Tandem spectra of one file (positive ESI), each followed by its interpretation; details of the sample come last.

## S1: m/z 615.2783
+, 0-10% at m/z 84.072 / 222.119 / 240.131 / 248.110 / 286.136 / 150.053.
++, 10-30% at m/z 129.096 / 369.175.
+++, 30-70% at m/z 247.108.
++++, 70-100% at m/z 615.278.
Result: C26H43N6O9S+; most likely C26H42N6O9S as [M+H]+. No structure assigned. Class: Polypeptides. Observed at 1.4 min.
Fragment ions: 615.278: C26H43N6O9S+ (precursor); 247.108: C13H15N2O3+; 222.119: C6H16N5O4+
Ranked candidates for C26H42N6O9S [M+H]+: CSCCC(NC(=O)C1CCCN1C(=O)C(CCC(=O)O)NC(=O)C(CCCCN)NC(=O)C1CCC(=O)N1)C(=O)O (in silico), p=0.23; other, p=0.77

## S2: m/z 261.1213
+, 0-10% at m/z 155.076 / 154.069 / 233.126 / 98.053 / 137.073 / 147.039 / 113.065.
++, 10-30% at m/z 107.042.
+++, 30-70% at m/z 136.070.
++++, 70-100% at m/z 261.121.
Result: Best ion formula, uncertain: C14H17N2O3+. A better scan would help confirm this. Observed at 1.5 min.

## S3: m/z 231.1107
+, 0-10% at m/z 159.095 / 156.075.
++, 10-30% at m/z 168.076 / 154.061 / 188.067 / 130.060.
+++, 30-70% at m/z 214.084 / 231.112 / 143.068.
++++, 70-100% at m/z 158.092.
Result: Best ion formula, uncertain: C13H15N2O2+. A better scan would help confirm this. Some main peaks are unassigned, so the spectrum may be mixed. Observed at 1.6 min.

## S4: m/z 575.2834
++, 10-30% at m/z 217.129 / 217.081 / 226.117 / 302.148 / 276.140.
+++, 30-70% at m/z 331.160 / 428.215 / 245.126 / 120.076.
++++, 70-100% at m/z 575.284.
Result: Likely NC(=O)CCC(NC(=O)C1CCCN1C(=O)C1CCCN1C(=O)C(N)Cc1ccccc1)C(=O)NC(CO)C(=O)O or a close isomer (C27H38N6O8, [M+H]+). Observed at 1.7 min.
Fragment ions: 575.284: C27H39N6O8+ (precursor); 331.160: C13H23N4O6+; 302.148: C16H20N3O3+; 226.117: C10H16N3O3+; 217.129: C8H17N4O3+; 217.081: C8H13N2O5+; 120.076: C3H10N3O2+
Ranked candidates for C27H38N6O8 [M+H]+: NC(=O)CCC(NC(=O)C1CCCN1C(=O)C1CCCN1C(=O)C(N)Cc1ccccc1)C(=O)NC(CO)C(=O)O, p=0.72; other, p=0.28

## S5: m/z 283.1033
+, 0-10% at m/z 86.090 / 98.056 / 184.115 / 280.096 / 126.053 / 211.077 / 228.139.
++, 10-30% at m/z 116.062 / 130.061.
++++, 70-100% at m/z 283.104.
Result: Best ion formula, uncertain: C14H16N2NaO3+. This ion alone may not settle the call. Observed at 1.5 min.

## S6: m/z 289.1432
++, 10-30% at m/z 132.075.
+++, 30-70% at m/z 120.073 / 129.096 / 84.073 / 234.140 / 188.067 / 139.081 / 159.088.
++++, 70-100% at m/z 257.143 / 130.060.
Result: No confident match or formula. Observed at 1.6 min.

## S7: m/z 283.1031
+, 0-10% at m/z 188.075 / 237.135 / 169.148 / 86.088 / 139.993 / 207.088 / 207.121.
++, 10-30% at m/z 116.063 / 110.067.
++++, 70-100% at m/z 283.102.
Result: Best ion formula, uncertain: C14H16N2NaO3+. This ion alone may not settle the call. Observed at 1.5 min.

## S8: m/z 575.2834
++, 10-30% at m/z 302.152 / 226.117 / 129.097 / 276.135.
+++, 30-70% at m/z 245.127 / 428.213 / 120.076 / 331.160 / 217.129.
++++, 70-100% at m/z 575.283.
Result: Best ion formula, uncertain: C27H39N6O8+. Observed at 1.7 min.
Fragment ions: 575.283: C27H39N6O8+ (precursor); 428.213: C18H30N5O7+; 331.160: C13H23N4O6+; 245.127: C14H17N2O2+; 217.129: C8H17N4O3+; 120.076: C3H10N3O2+
Ranked candidates for C27H38N6O8 [M+H]+: NC(=O)CCC(NC(=O)C1CCCN1C(=O)C1CCCN1C(=O)C(N)Cc1ccccc1)C(=O)NC(CO)C(=O)O, p=0.21; other, p=0.79

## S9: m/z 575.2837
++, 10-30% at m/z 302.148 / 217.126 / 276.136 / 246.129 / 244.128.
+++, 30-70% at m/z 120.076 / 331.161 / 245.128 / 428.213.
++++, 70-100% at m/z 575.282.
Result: Likely NC(=O)CCC(NC(=O)C1CCCN1C(=O)C1CCCN1C(=O)C(N)Cc1ccccc1)C(=O)NC(CO)C(=O)O or a close isomer (C27H38N6O8, [M+H]+). Observed at 1.7 min.
Fragment ions: 575.282: C27H39N6O8+ (precursor); 331.161: C13H23N4O6+; 276.136: C19H18NO+; 245.128: C14H17N2O2+; 244.128: C10H18N3O4+; 120.076: C3H10N3O2+
Ranked candidates for C27H38N6O8 [M+H]+: NC(=O)CCC(NC(=O)C1CCCN1C(=O)C1CCCN1C(=O)C(N)Cc1ccccc1)C(=O)NC(CO)C(=O)O, p=0.71; other, p=0.29

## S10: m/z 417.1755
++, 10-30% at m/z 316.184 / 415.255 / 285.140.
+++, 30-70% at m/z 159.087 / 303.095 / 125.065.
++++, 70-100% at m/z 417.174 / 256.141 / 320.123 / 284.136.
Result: Likely O=C(O)CC(NC(=O)C(Cc1c[nH]c2ccccc12)NC(=O)C1CCCN1)C(=O)O or a close isomer (C20H24N4O6, [M+H]+). Observed at 1.4 min.
Fragment ions: 417.174: C20H25N4O6+ (precursor); 320.123: C15H18N3O5+ (loss of C5H7NO); 303.095: C15H15N2O5+; 256.141: C12H20N2O4+•; 159.087: C5H11N4O2+
Ranked candidates for C20H24N4O6 [M+H]+: O=C(O)CC(NC(=O)C(Cc1c[nH]c2ccccc12)NC(=O)C1CCCN1)C(=O)O, p=0.76; other, p=0.24

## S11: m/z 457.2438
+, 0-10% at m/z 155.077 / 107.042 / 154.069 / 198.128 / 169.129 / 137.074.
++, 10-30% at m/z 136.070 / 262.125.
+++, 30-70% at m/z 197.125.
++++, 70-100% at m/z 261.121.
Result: [M+H]+ of C24H32N4O5; a weak lead is Mabetailiamide, CC(C)C1NC(=O)C2CCCN2C(=O)C(Cc2ccc(O)cc2)NC(=O)C2CCCN2C1=O or something close to it. Class: Carboxylic acids and derivatives. Observed at 1.5 min.
Fragment ions: 261.121: C14H17N2O3+; 197.125: C5H17N4O4+; 136.070: C3H10N3O3+
Ranked candidates for C24H32N4O5 [M+H]+: Mabetailiamide, CC(C)C1NC(=O)C2CCCN2C(=O)C(Cc2ccc(O)cc2)NC(=O)C2CCCN2C1=O, p=0.59; other, p=0.41

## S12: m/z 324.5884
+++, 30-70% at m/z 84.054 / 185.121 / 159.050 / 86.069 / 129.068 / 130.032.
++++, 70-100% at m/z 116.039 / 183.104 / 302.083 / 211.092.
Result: No annotation. Observed at 2.1 min.

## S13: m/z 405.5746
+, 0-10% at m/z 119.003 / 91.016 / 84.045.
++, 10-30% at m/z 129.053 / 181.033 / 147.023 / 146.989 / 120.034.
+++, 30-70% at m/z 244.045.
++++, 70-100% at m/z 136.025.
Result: By mass alone: 84.045 C4H6NO+. Observed at 2.2 min.

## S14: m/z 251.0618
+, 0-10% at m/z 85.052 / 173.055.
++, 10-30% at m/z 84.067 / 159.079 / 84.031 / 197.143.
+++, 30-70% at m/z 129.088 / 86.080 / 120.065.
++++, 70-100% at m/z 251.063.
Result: By mass alone: 173.055 C6H9N2O4+, 120.065 C4H10NO3+. Observed at 1.8 min.

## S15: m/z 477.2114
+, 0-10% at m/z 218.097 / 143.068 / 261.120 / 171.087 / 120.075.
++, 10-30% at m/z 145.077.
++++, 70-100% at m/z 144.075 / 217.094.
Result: Best ion formula, uncertain: C26H29N4O5+. Observed at 1.4 min.

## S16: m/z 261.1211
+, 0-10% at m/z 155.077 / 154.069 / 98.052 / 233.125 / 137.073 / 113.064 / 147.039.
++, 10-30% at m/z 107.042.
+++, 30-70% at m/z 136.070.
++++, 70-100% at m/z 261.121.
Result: Best ion formula, uncertain: C14H17N2O3+. A better scan would help confirm this. Observed at 1.5 min.

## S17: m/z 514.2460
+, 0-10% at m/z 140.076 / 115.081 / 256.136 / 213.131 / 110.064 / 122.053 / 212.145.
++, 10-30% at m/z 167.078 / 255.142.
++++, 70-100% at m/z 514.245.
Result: Best ion formula, uncertain: C21H36N7O6S+. A better scan would help confirm this. Observed at 1.7 min.

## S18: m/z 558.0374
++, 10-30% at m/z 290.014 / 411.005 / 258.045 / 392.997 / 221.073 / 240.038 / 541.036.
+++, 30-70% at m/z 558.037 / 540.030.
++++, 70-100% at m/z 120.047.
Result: Tentative formulas, best first: C24H14F2N3O9S+ (score 0.20, explains 95%). Observed at 2.1 min.

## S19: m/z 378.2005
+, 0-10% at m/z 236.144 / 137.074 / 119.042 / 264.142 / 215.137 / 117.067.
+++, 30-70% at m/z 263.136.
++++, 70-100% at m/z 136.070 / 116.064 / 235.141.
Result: Composition C19H28N3O5+; not identified further. A better scan would help confirm this. Some main peaks are unassigned, so the spectrum may be mixed. Observed at 1.4 min.

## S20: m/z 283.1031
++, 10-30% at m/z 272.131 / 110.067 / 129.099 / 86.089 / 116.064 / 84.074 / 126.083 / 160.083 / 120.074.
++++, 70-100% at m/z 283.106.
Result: Best ion formula, uncertain: C14H16N2NaO3+. This ion alone may not settle the call. Some main peaks are unassigned, so the spectrum may be mixed. Observed at 1.5 min.

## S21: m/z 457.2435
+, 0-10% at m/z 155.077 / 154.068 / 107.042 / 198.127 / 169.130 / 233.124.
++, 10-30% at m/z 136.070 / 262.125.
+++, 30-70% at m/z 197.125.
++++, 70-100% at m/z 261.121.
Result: [M+H]+ of C24H32N4O5; a weak lead is Mabetailiamide, CC(C)C1NC(=O)C2CCCN2C(=O)C(Cc2ccc(O)cc2)NC(=O)C2CCCN2C1=O or something close to it. Class: Carboxylic acids and derivatives. Observed at 1.5 min.
Fragment ions: 261.121: C14H17N2O3+; 197.125: C5H17N4O4+; 136.070: C3H10N3O3+
Ranked candidates for C24H32N4O5 [M+H]+: Mabetailiamide, CC(C)C1NC(=O)C2CCCN2C(=O)C(Cc2ccc(O)cc2)NC(=O)C2CCCN2C1=O, p=0.59; other, p=0.41

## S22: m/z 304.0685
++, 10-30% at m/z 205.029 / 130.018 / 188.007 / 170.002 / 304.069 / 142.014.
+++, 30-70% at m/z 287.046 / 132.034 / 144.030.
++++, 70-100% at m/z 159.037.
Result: Precursor loses C6H10O5 to 142.014. By mass alone: 142.014 C5H4NO4+. Observed at 2.2 min.

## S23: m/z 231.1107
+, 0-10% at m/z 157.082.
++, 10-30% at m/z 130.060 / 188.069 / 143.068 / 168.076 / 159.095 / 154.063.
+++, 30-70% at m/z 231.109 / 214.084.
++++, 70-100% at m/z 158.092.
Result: Best ion formula, uncertain: C13H15N2O2+. A better scan would help confirm this. Some main peaks are unassigned, so the spectrum may be mixed. Observed at 1.6 min.

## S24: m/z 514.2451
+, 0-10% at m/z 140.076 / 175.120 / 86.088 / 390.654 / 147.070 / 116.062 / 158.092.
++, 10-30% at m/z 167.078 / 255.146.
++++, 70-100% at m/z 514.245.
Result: Best ion formula, uncertain: C21H36N7O6S+. A better scan would help confirm this. Observed at 1.7 min.
Fragment ions: 514.245: C21H36N7O6S+ (precursor); 158.092: C6H12N3O2+; 147.070: C4H11N4S+; 116.062: C9H8+•

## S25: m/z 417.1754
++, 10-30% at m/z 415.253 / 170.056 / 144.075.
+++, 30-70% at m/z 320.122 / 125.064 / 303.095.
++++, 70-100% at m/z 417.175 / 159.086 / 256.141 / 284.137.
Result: Likely O=C(O)CC(NC(=O)C(Cc1c[nH]c2ccccc12)NC(=O)C1CCCN1)C(=O)O or a close isomer (C20H24N4O6, [M+H]+). Observed at 1.4 min.
Fragment ions: 417.175: C20H25N4O6+ (precursor); 320.122: C15H18N3O5+ (loss of C5H7NO); 303.095: C15H15N2O5+; 284.137: C16H18N3O2+; 256.141: C12H20N2O4+•; 170.056: C6H8N3O3+; 159.086: C5H11N4O2+; 144.075: C5H10N3O2+
Ranked candidates for C20H24N4O6 [M+H]+: O=C(O)CC(NC(=O)C(Cc1c[nH]c2ccccc12)NC(=O)C1CCCN1)C(=O)O, p=0.74; other, p=0.26

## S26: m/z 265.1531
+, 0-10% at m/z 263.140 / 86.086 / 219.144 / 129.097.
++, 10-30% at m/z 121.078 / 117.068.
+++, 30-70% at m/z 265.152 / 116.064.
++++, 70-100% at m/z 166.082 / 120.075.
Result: Best ion formula, uncertain: C14H21N2O3+. A better scan would help confirm this. Some main peaks are unassigned, so the spectrum may be mixed. Observed at 1.6 min.

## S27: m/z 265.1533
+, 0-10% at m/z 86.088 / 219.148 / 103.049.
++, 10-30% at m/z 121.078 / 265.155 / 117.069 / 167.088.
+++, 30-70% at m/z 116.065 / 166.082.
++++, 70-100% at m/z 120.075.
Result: Best ion formula, uncertain: C14H21N2O3+. A better scan would help confirm this. Some main peaks are unassigned, so the spectrum may be mixed. Observed at 1.6 min.

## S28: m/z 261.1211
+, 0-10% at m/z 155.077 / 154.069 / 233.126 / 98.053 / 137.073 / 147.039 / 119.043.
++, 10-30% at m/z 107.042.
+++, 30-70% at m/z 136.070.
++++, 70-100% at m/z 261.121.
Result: Best ion formula, uncertain: C14H17N2O3+. A better scan would help confirm this. Observed at 1.5 min.

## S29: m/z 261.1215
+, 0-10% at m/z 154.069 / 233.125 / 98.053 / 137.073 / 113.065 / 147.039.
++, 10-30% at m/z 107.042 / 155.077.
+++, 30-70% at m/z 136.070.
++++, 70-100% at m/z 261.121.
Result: Best ion formula, uncertain: C14H17N2O3+. A better scan would help confirm this. Observed at 1.5 min.

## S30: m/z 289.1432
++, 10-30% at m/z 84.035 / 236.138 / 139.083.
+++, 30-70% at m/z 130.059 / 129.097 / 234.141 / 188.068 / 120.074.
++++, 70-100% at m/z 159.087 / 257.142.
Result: Unassigned. Observed at 1.6 min.

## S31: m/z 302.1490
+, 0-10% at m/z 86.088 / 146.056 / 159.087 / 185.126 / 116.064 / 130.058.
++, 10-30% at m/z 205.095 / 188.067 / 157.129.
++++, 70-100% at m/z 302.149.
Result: Composition C16H20N3O3+; not identified further. A better scan would help confirm this. Observed at 1.7 min.

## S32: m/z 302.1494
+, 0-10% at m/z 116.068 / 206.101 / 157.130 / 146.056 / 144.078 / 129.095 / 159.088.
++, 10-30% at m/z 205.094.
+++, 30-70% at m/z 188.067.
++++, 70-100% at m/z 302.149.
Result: Composition C16H20N3O3+; not identified further. A better scan would help confirm this. Observed at 1.7 min.

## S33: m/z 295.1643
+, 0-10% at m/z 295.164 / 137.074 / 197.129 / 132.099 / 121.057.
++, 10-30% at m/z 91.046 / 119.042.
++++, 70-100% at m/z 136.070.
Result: Best ion formula, uncertain: C15H23N2O4+. A better scan would help confirm this. Some main peaks are unassigned, so the spectrum may be mixed. Observed at 1.6 min.

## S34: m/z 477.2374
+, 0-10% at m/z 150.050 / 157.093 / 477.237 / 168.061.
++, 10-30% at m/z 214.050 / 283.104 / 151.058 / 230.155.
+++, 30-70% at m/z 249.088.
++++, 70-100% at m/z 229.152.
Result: C20H37N4O7S+; most likely C20H36N4O7S as [M+H]+. No structure assigned. Observed at 1.5 min.

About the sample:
Source given for the study: Homo sapiens
MS platform: maXis
Sample: extract: SPE, 100% methanol elution; medium: tryptic soy broth; method: C18 reverse phase, positive ESI, maXis Impact HD; setting: aerobic; strain: Streptococcus vestibularis F0396; material: culture supernatant
Data set: HMP cultures full set
MassIVE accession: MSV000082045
